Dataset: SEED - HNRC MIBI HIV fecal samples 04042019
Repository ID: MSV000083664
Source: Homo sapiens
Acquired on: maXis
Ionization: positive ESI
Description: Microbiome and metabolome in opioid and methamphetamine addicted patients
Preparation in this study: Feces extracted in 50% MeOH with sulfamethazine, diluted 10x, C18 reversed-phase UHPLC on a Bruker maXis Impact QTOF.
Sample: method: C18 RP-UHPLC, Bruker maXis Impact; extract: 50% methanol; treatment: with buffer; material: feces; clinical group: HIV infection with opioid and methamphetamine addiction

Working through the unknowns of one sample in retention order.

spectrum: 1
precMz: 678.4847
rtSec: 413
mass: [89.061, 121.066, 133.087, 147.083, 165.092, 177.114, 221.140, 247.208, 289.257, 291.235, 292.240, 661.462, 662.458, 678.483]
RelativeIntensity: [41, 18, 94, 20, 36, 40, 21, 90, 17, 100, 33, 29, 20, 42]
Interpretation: Tentative composition C35H68NO11+. A better scan would help confirm this. (p = 0.67).
Possible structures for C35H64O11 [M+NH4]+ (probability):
  CCCCCCCCCc1ccc(OCCOCCOCCOCCOCCOCCOCCOCCOCCOCCO)cc1 (17%)
  CCCCCCC(C)(C)c1ccc(OCCOCCOCCOCCOCCOCCOCCOCCOCCOCCO)cc1 (10%)
  something else (73%)
Peak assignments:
  89.061 C4H9O2+
  121.066 C8H9O+
  133.087 C6H13O3+
  165.092 C10H13O2+
  177.114 C8H17O4+
  221.140 C10H21O5+
  247.208 C17H27O+
  291.235 C19H31O2+
  678.483 C35H68NO11+ (precursor)

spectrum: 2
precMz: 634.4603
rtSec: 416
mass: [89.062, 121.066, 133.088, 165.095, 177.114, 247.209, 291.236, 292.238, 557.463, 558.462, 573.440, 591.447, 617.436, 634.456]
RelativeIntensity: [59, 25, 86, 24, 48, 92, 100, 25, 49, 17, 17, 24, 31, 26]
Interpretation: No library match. No confident formula. Neutral losses: NH3 to 617.436.

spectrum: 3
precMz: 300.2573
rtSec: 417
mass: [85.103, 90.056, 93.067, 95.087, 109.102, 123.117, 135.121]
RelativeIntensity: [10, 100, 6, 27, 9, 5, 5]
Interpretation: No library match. No confident formula. Fragments with one fitting formula: 95.087 C7H11+, 90.056 C3H8NO2+, 85.103 C6H13+.

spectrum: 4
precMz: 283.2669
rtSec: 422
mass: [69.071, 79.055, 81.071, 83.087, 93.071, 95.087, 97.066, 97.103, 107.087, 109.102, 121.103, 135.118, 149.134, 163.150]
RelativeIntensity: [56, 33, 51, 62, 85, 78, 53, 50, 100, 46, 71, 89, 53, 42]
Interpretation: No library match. No confident formula. Fragments with one fitting formula: 97.103 C7H13+, 97.066 C6H9O+, 95.087 C7H11+, 83.087 C6H11+, 81.071 C6H9+, 79.055 C6H7+, 69.071 C5H9+.

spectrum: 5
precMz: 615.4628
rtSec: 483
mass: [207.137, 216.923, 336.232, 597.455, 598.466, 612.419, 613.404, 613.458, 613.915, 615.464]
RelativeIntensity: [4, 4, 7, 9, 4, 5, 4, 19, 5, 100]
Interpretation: Tentative composition C36H64NaO6+. A better scan would help confirm this.

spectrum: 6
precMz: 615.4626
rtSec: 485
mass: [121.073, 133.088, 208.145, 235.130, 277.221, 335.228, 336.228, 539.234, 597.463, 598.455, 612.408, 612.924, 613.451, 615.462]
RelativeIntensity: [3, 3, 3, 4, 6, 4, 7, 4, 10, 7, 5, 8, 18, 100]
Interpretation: Tentative composition C36H64NaO6+. A better scan would help confirm this.

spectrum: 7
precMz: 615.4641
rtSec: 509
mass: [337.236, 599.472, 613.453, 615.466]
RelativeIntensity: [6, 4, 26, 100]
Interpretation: Tentative composition C36H64NaO6+. A better scan would help confirm this.

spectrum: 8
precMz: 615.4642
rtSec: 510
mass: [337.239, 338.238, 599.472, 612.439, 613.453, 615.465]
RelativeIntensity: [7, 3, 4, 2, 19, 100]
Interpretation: Tentative composition C36H64NaO6+. A better scan would help confirm this.

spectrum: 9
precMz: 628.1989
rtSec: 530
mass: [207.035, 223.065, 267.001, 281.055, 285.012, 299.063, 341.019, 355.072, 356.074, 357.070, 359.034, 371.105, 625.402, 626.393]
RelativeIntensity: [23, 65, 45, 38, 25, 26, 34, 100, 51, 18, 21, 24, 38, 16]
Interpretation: Reads as siloxane background ion. (p = 0.95)

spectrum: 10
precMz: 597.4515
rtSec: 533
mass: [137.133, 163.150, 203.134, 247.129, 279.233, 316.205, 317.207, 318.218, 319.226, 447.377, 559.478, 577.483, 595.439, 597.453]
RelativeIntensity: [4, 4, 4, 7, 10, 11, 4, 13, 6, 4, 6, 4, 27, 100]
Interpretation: Tentative composition C36H62NaO5+. Another ion of the same compound would help confirm this. (p = 0.68).
Peak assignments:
  137.133 C10H17+
  163.150 C12H19+
  597.453 C36H62NaO5+ (precursor)

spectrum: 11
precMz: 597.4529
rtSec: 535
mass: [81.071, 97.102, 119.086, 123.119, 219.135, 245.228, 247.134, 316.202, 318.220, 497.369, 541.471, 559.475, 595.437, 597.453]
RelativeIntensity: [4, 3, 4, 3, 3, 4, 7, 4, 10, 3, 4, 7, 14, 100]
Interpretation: Tentative composition C36H62NaO5+. Another ion of the same compound would help confirm this. (p = 0.57).
Peak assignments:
  81.071 C6H9+
  97.102 C7H13+
  119.086 C9H11+
  219.135 C12H20NaO2+
  245.228 C18H29+
  597.453 C36H62NaO5+ (precursor)

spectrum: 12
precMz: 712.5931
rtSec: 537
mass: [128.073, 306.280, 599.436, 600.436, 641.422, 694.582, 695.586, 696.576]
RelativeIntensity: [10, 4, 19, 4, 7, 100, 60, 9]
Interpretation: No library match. Formula candidates: C45H78NO5+ 0.20. Neutral losses: H2O to 694.582.

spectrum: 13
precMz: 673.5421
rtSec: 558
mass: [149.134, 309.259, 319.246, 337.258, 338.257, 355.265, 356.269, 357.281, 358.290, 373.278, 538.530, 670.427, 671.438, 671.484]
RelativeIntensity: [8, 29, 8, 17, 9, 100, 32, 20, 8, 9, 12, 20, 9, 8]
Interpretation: The ion is C42H73O6+. A better scan would help confirm this. (p = 0.92).
Peak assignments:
  149.134 C11H17+
  309.259 C23H33+
  319.246 C24H31+
  337.258 C17H37O6+
  355.265 C24H35O2+
  357.281 C24H37O2+
  373.278 C24H37O3+

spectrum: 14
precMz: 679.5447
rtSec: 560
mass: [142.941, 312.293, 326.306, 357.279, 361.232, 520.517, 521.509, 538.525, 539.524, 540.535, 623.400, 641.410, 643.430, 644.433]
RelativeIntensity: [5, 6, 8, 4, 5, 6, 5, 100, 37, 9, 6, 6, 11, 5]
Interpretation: A weak lead: PE-Cer 34:0;O3, C36H75N2O7P, [M+H]+. (p = 0.61).
Peak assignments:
  312.293 C19H38NO2+
  326.306 C20H40NO2+
  521.509 C33H65N2O2+ loss of C3H11O5P
  540.535 C34H70NO3+ loss of C2H6NO4P

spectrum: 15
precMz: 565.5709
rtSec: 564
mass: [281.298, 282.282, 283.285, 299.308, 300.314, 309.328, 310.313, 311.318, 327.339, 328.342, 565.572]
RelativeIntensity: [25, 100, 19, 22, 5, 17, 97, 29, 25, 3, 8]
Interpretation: Likely N-[2-(hexadecanoylamino)ethyl]octadecanamide, CCCCCCCCCCCCCCCCCC(=O)NCCNC(=O)CCCCCCCCCCCCCCC or a close isomer (C36H72N2O2, [M+H]+). (p = 0.73).
Possible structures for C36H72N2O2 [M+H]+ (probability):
  N-[2-(hexadecanoylamino)ethyl]octadecanamide, CCCCCCCCCCCCCCCCCC(=O)NCCNC(=O)CCCCCCCCCCCCCCC (73%)
  something else (27%)
Peak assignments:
  281.298 C18H37N2+
  282.282 C18H36NO+
  299.308 C18H39N2O+
  309.328 C20H41N2+
  310.313 C20H40NO+
  327.339 C20H43N2O+
  565.572 C36H73N2O2+ (precursor)

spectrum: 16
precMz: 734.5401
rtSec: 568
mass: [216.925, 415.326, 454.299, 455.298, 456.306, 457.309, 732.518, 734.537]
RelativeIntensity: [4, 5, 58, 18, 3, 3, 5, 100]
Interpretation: Tentatively CCCCCC=CCC=CCCCCCCCC(=O)OC1CCC2(C)C(CCC3C2CC(O)C2(C)C(C(C)CCC(=O)NCC(=O)O)CCC32)C1 or a related isomer (C44H73NO6, [M+Na]+). (p = 0.69).
Possible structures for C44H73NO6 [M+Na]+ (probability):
  CCCCCC=CCC=CCCCCCCCC(=O)OC1CCC2(C)C(CCC3C2CC(O)C2(C)C(C(C)CCC(=O)NCC(=O)O)CCC32)C1 (69%)
  CCCCCC=CCC=CCCCCCCCC(=O)OC1CC2C(CCC3CC(O)CCC32C)C2CCC(C(C)CCC(=O)NCC(=O)O)C12C (in silico) (4%)
  something else (27%)
Peak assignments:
  415.326 C27H43O3+
  454.299 C28H40NO4+
  457.309 C30H42NaO2+
  734.537 C44H73NNaO6+ (precursor)

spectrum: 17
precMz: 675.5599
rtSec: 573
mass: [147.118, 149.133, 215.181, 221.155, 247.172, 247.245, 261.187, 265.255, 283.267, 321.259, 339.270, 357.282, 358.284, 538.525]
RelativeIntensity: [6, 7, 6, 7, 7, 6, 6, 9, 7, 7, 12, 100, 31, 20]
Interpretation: Ion C42H75O6+, likely [M+H]+ of C42H74O6; structure open. Likely class: Steroids and steroid derivatives. (p = 0.87).
Possible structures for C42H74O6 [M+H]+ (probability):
  CCCCCCC(O)CCCCCCCCCCC(=O)OC1CCC2(C)C(CCC3C2CC(O)C2(C)C(C(C)CCC(=O)O)CCC32)C1 (in silico) (8%)
  CCCCCCC(O)CCCCCCCCCCC(=O)OC1CCC2(C)C(C1)CC(O)C1C2CCC2(C)C(C(C)CCC(=O)O)CCC12 (in silico) (6%)
  something else (86%)
Peak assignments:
  147.118 C11H15+
  149.133 C11H17+
  215.181 C16H23+
  221.155 C14H21O2+
  247.172 C16H23O2+
  247.245 C18H31+
  261.187 C17H25O2+
  265.255 C18H33O+
  321.259 C24H33+
  339.270 C24H35O+
  357.282 C24H37O2+

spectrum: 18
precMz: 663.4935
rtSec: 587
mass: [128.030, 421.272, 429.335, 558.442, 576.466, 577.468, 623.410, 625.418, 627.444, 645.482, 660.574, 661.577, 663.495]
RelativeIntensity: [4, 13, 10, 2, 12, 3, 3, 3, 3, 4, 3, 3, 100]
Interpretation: Tentatively Topostin D (D640), CCCCCCCCCCCCCC(CC(=O)NCC(=O)NC(CO)C(=O)O)OC(=O)CCCCCCCCCCCC(C)C or a related isomer (C36H68N2O7, [M+Na]+). A better scan would help confirm this. (p = 0.52).
Possible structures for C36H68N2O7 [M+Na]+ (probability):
  CC(C)CCCCCCCCCCCC(=O)OC(CCCCCCCCCCC(C)C)CC(=O)NCC(=O)NC(CO)C(=O)O (30%)
  Topostin D (D640), CCCCCCCCCCCCCC(CC(=O)NCC(=O)NC(CO)C(=O)O)OC(=O)CCCCCCCCCCCC(C)C (10%)
  NAGlySer 15:0/16:0, CCCCCCCCCCCCCCC(=O)OC(CCCCCCCC)CCCCCCC(=O)NCC(=O)NC(CO)C(=O)O (4%)
  CC(C)CCCCCCCCCCCC(CC(=O)NCC(=O)NC(CO)C(=O)O)OC(=O)CCCCCCCCCCC(C)C (in silico) (3%)
  something else (53%)
Peak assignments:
  421.272 C21H38N2NaO5+
  645.482 C36H66N2NaO6+ loss of H2O
  663.495 C36H68N2NaO7+ (precursor)

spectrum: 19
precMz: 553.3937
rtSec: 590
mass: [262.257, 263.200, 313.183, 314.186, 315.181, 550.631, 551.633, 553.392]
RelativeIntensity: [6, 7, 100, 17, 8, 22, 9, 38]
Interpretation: Tentative composition C30H58NaO5S+. (p = 0.71).
Possible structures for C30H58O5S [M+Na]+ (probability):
  Didodecyl 3,3'-sulphinylbispropionate, CCCCCCCCCCCCOC(=O)CC[S+]([O-])CCC(=O)OCCCCCCCCCCCC (37%)
  something else (63%)

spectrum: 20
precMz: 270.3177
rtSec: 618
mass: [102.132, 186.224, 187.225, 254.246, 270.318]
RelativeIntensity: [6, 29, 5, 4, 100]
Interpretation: Tentative composition C18H40N+. A better scan would help confirm this. (p = 0.90).
Peak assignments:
  186.224 C12H28N+ loss of C6H12
  270.318 C18H40N+ (precursor)

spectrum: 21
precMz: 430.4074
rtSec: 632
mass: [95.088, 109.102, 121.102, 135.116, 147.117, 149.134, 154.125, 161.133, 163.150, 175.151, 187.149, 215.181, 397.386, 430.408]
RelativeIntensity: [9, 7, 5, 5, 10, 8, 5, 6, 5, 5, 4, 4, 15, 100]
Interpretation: Tentative composition C29H52NO+. (p = 0.88).
Peak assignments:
  109.102 C8H13+
  121.102 C9H13+
  135.116 C10H15+
  147.117 C11H15+
  149.134 C11H17+
  161.133 C12H17+
  163.150 C12H19+
  187.149 C14H19+
  215.181 C16H23+
  430.408 C29H52NO+ (precursor)

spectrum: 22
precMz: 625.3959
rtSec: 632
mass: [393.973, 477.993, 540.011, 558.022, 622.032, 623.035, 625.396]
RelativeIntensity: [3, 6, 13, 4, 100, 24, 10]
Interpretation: Tentative composition C32H58NaO10+. Another ion of the same compound would help confirm this. Much of the strong signal is not assigned to this ion.

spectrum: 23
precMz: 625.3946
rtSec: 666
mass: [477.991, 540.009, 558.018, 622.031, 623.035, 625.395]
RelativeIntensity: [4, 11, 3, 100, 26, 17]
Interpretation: Tentative composition C34H57O10+. This spectrum alone may not be enough to confirm it. Much of the strong signal is not assigned to this ion.

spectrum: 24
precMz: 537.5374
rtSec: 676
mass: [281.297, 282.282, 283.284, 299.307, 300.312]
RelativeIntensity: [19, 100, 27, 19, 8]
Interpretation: Tentatively N-[2-(hexadecanoylamino)ethyl]hexadecanamide, CCCCCCCCCCCCCCCC(=O)NCCNC(=O)CCCCCCCCCCCCCCC or a related isomer (C34H68N2O2, [M+H]+). (p = 0.68).
Possible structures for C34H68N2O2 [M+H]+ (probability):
  N-[2-(hexadecanoylamino)ethyl]hexadecanamide, CCCCCCCCCCCCCCCC(=O)NCCNC(=O)CCCCCCCCCCCCCCC (68%)
  something else (32%)
Peak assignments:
  281.297 C18H37N2+
  282.282 C18H36NO+
  299.307 C18H39N2O+

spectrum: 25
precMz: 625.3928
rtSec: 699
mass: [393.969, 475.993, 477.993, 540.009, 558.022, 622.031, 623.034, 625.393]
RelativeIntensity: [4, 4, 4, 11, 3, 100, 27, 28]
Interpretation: The ion is C32H58NaO10+. Another ion of the same compound would help confirm this. Much of the strong signal is not assigned to this ion.

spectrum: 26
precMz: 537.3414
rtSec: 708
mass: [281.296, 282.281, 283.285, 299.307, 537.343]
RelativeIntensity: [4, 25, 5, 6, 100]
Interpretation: Tentative composition C30H49O8+. A better scan would help confirm this.

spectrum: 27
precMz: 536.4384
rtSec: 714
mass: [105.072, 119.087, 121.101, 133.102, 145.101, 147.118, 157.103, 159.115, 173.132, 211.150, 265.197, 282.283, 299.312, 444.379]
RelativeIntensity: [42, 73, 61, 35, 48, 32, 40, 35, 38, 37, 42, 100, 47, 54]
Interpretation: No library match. No confident formula. Fragments with one fitting formula: 157.103 C12H13+, 147.118 C11H15+, 133.102 C10H13+, 119.087 C9H11+.

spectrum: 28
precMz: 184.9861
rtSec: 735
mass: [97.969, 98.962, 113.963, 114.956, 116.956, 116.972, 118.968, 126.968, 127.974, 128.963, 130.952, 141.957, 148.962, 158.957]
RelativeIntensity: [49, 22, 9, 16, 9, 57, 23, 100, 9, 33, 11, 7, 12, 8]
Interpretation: Reads as inorganic or metal-containing ion. (p = 0.80)

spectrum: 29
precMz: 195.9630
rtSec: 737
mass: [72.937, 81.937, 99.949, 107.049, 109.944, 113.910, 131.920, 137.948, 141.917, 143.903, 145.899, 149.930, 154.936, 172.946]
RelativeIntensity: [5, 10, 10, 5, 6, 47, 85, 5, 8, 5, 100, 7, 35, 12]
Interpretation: Reads as inorganic or metal-containing ion. (p = 0.80)

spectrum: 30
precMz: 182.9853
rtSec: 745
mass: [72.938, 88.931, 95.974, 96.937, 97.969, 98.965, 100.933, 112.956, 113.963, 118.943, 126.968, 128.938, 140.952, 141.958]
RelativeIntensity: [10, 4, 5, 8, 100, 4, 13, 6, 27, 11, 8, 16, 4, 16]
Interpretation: Reads as inorganic or metal-containing ion. (p = 0.80)

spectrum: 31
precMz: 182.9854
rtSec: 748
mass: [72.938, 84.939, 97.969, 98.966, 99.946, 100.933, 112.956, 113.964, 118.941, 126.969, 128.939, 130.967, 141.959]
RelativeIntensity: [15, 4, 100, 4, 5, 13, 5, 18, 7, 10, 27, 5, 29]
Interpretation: Reads as inorganic or metal-containing ion. (p = 0.80)
